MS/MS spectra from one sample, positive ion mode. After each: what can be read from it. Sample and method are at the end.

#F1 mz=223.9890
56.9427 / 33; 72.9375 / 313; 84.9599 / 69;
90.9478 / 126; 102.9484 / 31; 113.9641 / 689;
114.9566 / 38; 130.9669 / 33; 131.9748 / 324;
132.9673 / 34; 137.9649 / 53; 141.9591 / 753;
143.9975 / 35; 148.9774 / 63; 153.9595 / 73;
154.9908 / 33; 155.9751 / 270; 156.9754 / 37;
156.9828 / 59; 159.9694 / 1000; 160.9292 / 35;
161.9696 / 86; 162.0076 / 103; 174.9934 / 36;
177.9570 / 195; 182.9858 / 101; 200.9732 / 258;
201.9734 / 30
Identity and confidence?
Reads as inorganic or metal-containing ion. Confidence 0.80. It comes off at 1.5 min.

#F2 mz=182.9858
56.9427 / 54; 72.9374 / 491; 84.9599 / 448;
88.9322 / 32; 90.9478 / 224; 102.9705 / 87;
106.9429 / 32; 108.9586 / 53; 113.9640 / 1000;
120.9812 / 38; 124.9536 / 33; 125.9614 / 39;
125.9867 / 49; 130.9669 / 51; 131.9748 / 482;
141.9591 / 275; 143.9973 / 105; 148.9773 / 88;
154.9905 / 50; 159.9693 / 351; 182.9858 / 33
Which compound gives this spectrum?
Reads as inorganic or metal-containing ion. Confidence 0.80. It comes off at 1.5 min.

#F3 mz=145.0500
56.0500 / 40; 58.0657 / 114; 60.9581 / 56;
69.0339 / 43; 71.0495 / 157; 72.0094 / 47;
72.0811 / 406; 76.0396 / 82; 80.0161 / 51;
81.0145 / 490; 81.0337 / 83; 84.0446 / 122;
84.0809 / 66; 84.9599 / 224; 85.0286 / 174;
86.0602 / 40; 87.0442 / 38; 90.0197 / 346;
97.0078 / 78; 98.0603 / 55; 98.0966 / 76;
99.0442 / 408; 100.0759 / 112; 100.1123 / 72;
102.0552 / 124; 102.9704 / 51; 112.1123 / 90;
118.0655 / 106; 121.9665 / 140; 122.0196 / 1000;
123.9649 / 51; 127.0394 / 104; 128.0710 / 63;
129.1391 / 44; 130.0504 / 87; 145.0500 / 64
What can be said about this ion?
Ion formula C6H9O4+; adduct and structure open. Some main peaks are unassigned, so the spectrum may be mixed. It comes off at 1.5 min.

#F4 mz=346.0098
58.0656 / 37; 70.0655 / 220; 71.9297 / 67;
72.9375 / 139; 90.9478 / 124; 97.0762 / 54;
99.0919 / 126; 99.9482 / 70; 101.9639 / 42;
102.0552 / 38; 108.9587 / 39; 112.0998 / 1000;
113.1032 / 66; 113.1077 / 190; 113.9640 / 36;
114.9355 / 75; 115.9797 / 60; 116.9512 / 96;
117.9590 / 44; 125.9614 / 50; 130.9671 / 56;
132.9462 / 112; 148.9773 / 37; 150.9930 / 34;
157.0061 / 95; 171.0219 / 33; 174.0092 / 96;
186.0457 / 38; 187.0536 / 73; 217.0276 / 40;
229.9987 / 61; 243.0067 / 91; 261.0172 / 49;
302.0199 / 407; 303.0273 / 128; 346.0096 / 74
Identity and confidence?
Reads as iron adduct ion (FeC10H14N2O8+). Confidence 0.61. It comes off at 1.6 min.

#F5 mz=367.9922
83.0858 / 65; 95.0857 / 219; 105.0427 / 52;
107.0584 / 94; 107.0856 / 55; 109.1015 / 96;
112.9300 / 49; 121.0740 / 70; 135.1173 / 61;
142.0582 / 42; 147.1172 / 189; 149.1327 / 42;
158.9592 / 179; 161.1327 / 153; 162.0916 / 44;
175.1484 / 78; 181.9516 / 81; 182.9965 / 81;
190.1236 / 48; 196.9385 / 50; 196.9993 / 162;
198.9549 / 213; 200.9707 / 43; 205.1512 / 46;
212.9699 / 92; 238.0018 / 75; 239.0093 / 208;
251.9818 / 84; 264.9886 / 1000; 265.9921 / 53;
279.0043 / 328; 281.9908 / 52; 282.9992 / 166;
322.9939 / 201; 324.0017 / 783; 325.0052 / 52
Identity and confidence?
Reads as metal adduct ion. A better scan would help confirm this. Confidence 0.77. It comes off at 1.6 min.

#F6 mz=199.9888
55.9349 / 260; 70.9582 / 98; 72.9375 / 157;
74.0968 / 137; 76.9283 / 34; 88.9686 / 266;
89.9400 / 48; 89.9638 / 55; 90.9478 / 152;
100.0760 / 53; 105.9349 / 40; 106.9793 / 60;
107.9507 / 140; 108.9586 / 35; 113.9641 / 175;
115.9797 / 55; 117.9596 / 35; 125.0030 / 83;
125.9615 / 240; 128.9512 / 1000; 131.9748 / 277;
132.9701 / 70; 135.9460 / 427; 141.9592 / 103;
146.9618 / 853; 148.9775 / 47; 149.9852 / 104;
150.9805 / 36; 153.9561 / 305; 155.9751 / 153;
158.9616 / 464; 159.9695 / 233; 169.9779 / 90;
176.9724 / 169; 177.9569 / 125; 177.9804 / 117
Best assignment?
Reads as inorganic or metal-containing ion. Confidence 0.80. It comes off at 1.6 min.

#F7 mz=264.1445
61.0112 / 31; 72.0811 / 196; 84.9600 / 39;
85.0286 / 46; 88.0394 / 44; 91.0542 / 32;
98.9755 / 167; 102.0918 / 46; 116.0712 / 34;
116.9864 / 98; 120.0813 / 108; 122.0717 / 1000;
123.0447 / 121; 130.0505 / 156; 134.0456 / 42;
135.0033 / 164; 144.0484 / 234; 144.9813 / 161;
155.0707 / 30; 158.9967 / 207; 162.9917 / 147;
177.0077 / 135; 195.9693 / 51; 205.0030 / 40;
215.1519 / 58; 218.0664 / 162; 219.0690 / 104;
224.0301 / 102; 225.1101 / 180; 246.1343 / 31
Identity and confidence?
Fragments with one fitting formula: 130.0505 C5H8NO3+, 72.0811 C4H10N+. It comes off at 1.6 min.

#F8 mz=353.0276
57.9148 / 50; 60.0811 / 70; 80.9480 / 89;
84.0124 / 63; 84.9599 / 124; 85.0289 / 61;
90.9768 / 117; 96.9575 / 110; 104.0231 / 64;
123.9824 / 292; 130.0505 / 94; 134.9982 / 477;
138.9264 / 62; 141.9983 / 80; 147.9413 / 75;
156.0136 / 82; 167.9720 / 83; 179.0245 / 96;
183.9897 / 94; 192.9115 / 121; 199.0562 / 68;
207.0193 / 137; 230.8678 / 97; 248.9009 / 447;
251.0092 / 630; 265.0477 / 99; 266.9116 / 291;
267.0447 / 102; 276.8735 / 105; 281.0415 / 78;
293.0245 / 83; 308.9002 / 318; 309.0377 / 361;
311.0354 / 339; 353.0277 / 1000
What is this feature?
Ion formula probably C16H10NaO8+. Another ion of the same compound would help confirm this. Some main peaks are unassigned, so the spectrum may be mixed. It comes off at 1.6 min.

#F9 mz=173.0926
56.0500 / 65 (C3H6N+); 57.0704 / 37; 58.0656 / 294 (C3H8N+);
70.0654 / 58 (C4H8N+); 72.0811 / 57 (C4H10N+); 86.0602 / 38;
86.0966 / 155 (C5H12N+ (C2HNO3 lost)); 88.0217 / 53; 90.9033 / 93;
99.0918 / 88 (C5H11N2+ (C2H2O3 lost)); 100.1122 / 99; 101.1076 / 45 (C5H13N2+ (C2O3 lost));
102.0552 / 444 (C4H8NO2+ (C3H5NO lost)); 113.9640 / 53; 116.0709 / 33;
118.1229 / 178; 122.0196 / 180; 130.0326 / 48;
130.0504 / 99 (C5H8NO3+ (C2H5N lost)); 131.9303 / 109; 132.0040 / 51;
132.1025 / 36; 138.0204 / 32; 145.0976 / 1000 (C6H13N2O2+ (CO lost));
146.1008 / 72; 149.9407 / 310; 150.0145 / 281;
151.9373 / 79; 156.1749 / 45; 173.0925 / 166 (precursor)
Best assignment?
Ion formula probably C7H13N2O3+. Class: Carboxylic acids and derivatives. Confidence 0.71. It comes off at 1.7 min.

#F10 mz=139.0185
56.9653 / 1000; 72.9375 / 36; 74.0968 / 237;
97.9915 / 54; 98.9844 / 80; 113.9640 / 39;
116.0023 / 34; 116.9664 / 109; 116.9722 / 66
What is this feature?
Reads as inorganic or metal-containing ion. Confidence 0.80. It comes off at 1.7 min.

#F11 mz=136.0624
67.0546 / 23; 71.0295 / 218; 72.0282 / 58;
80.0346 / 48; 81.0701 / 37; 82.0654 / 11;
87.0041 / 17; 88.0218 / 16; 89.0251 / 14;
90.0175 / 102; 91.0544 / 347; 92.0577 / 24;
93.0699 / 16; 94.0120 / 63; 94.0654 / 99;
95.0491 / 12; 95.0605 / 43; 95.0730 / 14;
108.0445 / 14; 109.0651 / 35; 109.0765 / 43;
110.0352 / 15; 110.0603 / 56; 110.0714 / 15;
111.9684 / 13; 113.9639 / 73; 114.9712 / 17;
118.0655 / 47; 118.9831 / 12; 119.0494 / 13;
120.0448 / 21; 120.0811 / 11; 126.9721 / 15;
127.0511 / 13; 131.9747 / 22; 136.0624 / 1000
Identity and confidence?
Ion formula probably C5H6N5+. It comes off at 1.7 min.

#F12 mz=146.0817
56.0500 / 61 (C3H6N+ (C3H6O3 lost)); 58.0657 / 268 (C3H8N+ (C3H4O3 lost)); 60.9581 / 67;
71.0495 / 99 (C4H7O+ (C2H5NO2 lost)); 72.0447 / 85 (C3H6NO+ (C3H6O2 lost)); 72.0811 / 1000 (C4H10N+ (C2H2O3 lost));
75.0920 / 62; 76.0397 / 117 (C2H6NO2+ (C4H6O lost)); 81.0146 / 379;
81.0337 / 85 (C5H5O+ (CH7NO2 lost)); 83.0130 / 100 (C4H3O2+ (C2H9NO lost)); 83.0494 / 72 (C5H7O+ (CH5NO2 lost));
84.0446 / 537 (C4H6NO+ (C2H6O2 lost)); 84.0810 / 396 (C5H10N+ (CH2O3 lost)); 85.0286 / 61 (C4H5O2+ (C2H7NO lost));
86.0603 / 63 (C4H8NO+ (C2H4O2 lost)); 87.0442 / 96 (C4H7O2+ (C2H5NO lost)); 88.9528 / 63;
90.0197 / 156 (C2H4NO3+ (C4H8 lost)); 92.0182 / 74; 97.0078 / 131;
99.0443 / 141 (C5H7O2+ (CH5NO lost)); 100.0759 / 179 (C5H10NO+ (CH2O2 lost)); 100.1123 / 88;
102.0552 / 217 (C4H8NO2+ (C2H4O lost)); 112.1124 / 143; 116.0710 / 162 (C5H10NO2+ (CH2O lost));
118.0655 / 198; 122.0196 / 344; 123.9649 / 266;
124.0154 / 149; 128.0710 / 120 (C6H10NO2+ (H2O lost)); 129.1391 / 93;
130.0505 / 423 (C5H8NO3+ (CH4 lost)); 130.0869 / 160; 146.0817 / 121 (precursor)
What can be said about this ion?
Likely formula C6H11NO3 ([M+H]+, ion C6H12NO3+). Confidence 0.89. It comes off at 1.7 min.

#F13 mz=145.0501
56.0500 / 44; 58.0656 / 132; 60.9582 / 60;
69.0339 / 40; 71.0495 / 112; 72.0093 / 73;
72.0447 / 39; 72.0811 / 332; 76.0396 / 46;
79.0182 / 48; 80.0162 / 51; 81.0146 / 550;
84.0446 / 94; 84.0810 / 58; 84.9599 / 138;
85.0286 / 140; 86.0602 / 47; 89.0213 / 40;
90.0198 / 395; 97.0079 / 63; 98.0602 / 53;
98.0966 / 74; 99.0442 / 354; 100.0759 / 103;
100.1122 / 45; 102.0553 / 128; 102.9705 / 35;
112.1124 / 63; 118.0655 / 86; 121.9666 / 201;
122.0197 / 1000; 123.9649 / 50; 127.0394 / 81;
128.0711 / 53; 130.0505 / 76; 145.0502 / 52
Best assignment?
Ion formula C6H9O4+; adduct and structure open. Some main peaks are unassigned, so the spectrum may be mixed. It comes off at 1.7 min.

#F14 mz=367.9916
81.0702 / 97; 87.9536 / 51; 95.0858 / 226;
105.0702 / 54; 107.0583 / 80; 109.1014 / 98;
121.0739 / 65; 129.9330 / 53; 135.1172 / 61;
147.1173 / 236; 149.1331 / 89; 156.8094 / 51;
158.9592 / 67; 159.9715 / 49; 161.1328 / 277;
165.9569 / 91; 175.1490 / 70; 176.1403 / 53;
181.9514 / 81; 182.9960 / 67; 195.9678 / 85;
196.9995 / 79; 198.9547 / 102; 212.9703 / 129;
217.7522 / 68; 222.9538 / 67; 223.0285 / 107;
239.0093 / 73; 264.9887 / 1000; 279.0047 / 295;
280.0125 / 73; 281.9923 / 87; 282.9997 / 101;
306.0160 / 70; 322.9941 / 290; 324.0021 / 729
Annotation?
Reads as metal adduct ion. A better scan would help confirm this. Confidence 0.77. It comes off at 1.8 min.

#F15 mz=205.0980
60.0449 / 57 (C2H6NO+); 60.0813 / 77; 72.0812 / 57;
83.0494 / 51 (C5H7O+); 85.0286 / 498 (C4H5O2+); 88.0217 / 50;
103.0578 / 105; 116.0534 / 88; 116.0710 / 65 (C5H10NO2+ (C6H3N lost));
118.0656 / 98 (C8H8N+ (C3H5NO2 lost)); 120.0812 / 74 (C8H10N+ (C3H3NO2 lost)); 126.0556 / 31;
128.9513 / 67; 130.0504 / 236; 131.0533 / 148;
132.0815 / 51 (C9H10N+ (C2H3NO2 lost)); 142.1231 / 140; 144.0813 / 123 (C10H10N+ (CH3NO2 lost));
145.0502 / 53; 146.0605 / 772 (C9H8NO+ (C2H5NO lost)); 146.9619 / 65;
147.0640 / 90; 147.0809 / 31; 159.0921 / 84 (C10H11N2+ (CH2O2 lost));
163.9401 / 89; 166.0264 / 87; 170.0603 / 59 (C11H8NO+ (H2O + NH3 lost));
175.0319 / 375; 178.0502 / 99; 181.9514 / 96;
188.0714 / 1000 (C11H10NO2+ (NH3 lost)); 189.0747 / 111; 205.0981 / 45 (precursor)
Best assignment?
[M+H]+ of C11H12N2O2; best candidate, uncertain: Tryptophan, NC(Cc1c[nH]c2ccccc12)C(=O)O. Class: Indoles and derivatives. Confidence 0.52. It comes off at 1.8 min.
Candidates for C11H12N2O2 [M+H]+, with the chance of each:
- Tryptophan, NC(Cc1c[nH]c2ccccc12)C(=O)O (0.52)
- 2-(1H-indol-3-ylmethylamino)acetic acid, O=C(O)CNCc1c[nH]c2ccccc12 (0.03)
- none of these (0.45)

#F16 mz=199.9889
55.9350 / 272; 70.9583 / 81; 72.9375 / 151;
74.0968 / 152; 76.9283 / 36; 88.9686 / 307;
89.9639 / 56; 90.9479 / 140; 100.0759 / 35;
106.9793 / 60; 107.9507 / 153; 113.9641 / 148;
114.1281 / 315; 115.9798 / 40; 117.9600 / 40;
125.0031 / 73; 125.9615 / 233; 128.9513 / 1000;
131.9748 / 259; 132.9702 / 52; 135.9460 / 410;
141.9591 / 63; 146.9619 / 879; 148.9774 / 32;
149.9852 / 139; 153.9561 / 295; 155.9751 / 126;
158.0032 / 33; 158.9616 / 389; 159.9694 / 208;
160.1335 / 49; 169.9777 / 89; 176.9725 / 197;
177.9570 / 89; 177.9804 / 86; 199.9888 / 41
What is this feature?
Reads as inorganic or metal-containing ion. Confidence 0.80. It comes off at 1.8 min.

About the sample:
Organism or sample type: Mus musculus
Mass spectrometer: Q Exactive
Preparation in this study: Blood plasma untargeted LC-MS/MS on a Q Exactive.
Material: blood plasma
Time: 10 weeks
Dataset: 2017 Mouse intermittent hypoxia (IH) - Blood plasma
